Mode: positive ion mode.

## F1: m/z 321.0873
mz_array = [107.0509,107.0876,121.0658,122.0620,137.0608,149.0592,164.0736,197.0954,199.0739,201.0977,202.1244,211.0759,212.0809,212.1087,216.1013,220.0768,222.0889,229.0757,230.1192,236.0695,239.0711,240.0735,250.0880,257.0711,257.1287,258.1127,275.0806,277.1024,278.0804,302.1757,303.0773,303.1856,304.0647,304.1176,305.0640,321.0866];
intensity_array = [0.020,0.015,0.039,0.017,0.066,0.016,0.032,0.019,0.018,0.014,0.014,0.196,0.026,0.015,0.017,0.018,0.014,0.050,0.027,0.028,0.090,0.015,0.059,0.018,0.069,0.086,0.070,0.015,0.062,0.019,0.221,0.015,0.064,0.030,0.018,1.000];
ion = ["","","","","","","","","","","","C14H11O2+ (C4H2N2O2 lost)","","","","C15H10NO+ (C3H3NO3 lost)","","C16H9N2+ (C2H4O4 lost)","","C15H10NO2+ (C3H3NO2 lost)","C15H11O3+ (C3H2N2O lost)","","","C17H9N2O+ (CH2O2 + H2O lost)","","","C17H11N2O2+ (CH2O2 lost)","","C17H12NO3+ (HNCO lost)","","C18H11N2O3+ (H2O lost)","","","","","C18H13N2O4+ precursor"]
Likely formula C18H12N2O4 ([M+H]+, ion C18H13N2O4+). Confidence 0.81. Elutes at 3.7 min.

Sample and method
Organism: Ceratotherium simum simum
MS platform: maXis
Preparation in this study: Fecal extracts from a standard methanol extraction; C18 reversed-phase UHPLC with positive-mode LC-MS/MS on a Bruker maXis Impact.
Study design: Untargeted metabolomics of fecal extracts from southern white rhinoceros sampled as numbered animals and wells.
Sample: extract: methanol; method: C18 RP-UHPLC, positive mode, Bruker maXis Impact; material: feces
Dataset: SD Zoo - TheWilds - Maxis
